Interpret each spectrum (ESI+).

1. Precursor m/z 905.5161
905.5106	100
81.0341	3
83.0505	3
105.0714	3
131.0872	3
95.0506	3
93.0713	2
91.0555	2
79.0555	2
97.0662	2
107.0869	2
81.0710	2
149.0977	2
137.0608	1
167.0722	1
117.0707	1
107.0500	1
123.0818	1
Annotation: Fragments with one fitting formula: 81.0341 C5H5O+. tR 209 s.

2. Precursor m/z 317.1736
317.1723	100	C17H26NaO4+ precursor
93.0703	21	C7H9+
107.0858	21	C8H11+
81.0704	18	C6H9+
149.0961	18	C10H13O+
95.0860	18	C7H11+
105.0702	18	C8H9+
99.0444	16	C5H7O2+
95.0496	16	C6H7O+
109.0650	15	C7H9O+
133.1012	14	C10H13+
131.0857	14	C10H11+
109.1015	14	C8H13+
119.0871	14
135.0804	14	C9H11O+
85.0662	13
203.0677	13	C10H12NaO3+
123.0807	13
Annotation: Ion C17H26NaO4+, likely [M+Na]+ of C17H26O4; structure open. tR 210 s.

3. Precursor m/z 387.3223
284.2580	100	C17H34NO2+
285.2614	24
266.2474	13	C17H32NO+
83.0861	11	C6H11+
167.0701	11	C9H11O3+
111.0806	8	C7H11O+
175.0986	8
137.0598	8	C8H9O2+
125.0961	8	C8H13O+
95.0495	7	C6H7O+
76.0763	7	C3H10NO+
107.0857	7	C8H11+
337.1061	7
95.0859	6	C7H11+
139.0753	6	C8H11O2+
93.0703	5	C7H9+
109.1014	5	C8H13+
143.0702	5	C7H11O3+
Annotation: Ion C21H43N2O4+, likely [M+H]+ of C21H42N2O4; structure open. Class: Carboxylic acids and derivatives. tR 211 s.
Possible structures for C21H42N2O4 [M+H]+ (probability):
  CCCCCCCCCCCC(O)CC(=O)NCCC[N+](C)(C)CC(=O)[O-] (in silico) 7%
  C[N+](C)(CCCNC(=O)CCCCCCCCCCCCCO)CC(=O)[O-] (in silico) 3%
  other 90%

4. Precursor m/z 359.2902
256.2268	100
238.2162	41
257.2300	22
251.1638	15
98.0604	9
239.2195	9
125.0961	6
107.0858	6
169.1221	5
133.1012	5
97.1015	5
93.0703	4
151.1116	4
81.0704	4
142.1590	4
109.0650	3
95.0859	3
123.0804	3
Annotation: Formula candidates: C19H39N2O4+ (score 0.39, explains 80%). Fragments with one fitting formula: 125.0961 C8H13O+, 107.0858 C8H11+, 98.0604 C5H8NO+. tR 216 s.

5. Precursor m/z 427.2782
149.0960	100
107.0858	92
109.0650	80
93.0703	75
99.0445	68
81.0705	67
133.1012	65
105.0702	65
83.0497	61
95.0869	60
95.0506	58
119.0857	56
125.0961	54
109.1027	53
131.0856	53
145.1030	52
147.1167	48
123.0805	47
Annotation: Fragments with one fitting formula: 149.0960 C10H13O+, 147.1167 C11H15+, 133.1012 C10H13+, 131.0856 C10H11+, 125.0961 C8H13O+, 119.0857 C9H11+, 109.0650 C7H9O+, 107.0858 C8H11+, 105.0702 C8H9+, 99.0445 C5H7O2+, 93.0703 C7H9+, 83.0497 C5H7O+, 81.0705 C6H9+. tR 220 s.

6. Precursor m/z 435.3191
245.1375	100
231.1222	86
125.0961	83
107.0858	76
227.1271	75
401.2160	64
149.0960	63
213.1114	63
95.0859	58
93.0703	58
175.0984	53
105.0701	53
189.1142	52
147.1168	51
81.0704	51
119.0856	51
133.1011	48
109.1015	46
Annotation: Fragments with one fitting formula: 149.0960 C10H13O+, 147.1168 C11H15+, 133.1011 C10H13+, 125.0961 C8H13O+, 119.0856 C9H11+, 109.1015 C8H13+, 107.0858 C8H11+, 105.0701 C8H9+, 95.0859 C7H11+, 93.0703 C7H9+, 81.0704 C6H9+. tR 223 s.

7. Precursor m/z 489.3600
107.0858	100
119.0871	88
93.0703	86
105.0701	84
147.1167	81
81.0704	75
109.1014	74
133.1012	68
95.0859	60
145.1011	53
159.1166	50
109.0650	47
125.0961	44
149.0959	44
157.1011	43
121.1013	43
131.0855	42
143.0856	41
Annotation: Fragments with one fitting formula: 159.1166 C12H15+, 157.1011 C12H13+, 149.0959 C10H13O+, 147.1167 C11H15+, 145.1011 C11H13+, 143.0856 C11H11+, 133.1012 C10H13+, 131.0855 C10H11+, 125.0961 C8H13O+, 121.1013 C9H13+, 109.1014 C8H13+, 109.0650 C7H9O+, 107.0858 C8H11+, 105.0701 C8H9+, 95.0859 C7H11+, 93.0703 C7H9+, 81.0704 C6H9+. tR 224 s.

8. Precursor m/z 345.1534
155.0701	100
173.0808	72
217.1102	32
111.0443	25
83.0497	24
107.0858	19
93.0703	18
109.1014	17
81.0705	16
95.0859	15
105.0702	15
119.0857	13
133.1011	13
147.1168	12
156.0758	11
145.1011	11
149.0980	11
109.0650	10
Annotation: Possibly a dimer of the ion at 173.0808. Fragments with one fitting formula: 155.0701 C8H11O3+, 147.1168 C11H15+, 145.1011 C11H13+, 133.1011 C10H13+, 119.0857 C9H11+, 111.0443 C6H7O2+, 109.1014 C8H13+, 109.0650 C7H9O+, 107.0858 C8H11+, 105.0702 C8H9+, 95.0859 C7H11+, 93.0703 C7H9+, 83.0497 C5H7O+, 81.0705 C6H9+. tR 228 s.

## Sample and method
Listed for the study as a whole: Homo sapiens, environmental samples
Mass spectrometer: Orbitrap (Q-Exactive)
Study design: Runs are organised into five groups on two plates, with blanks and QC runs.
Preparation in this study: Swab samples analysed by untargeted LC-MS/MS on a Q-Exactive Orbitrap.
Material: swab
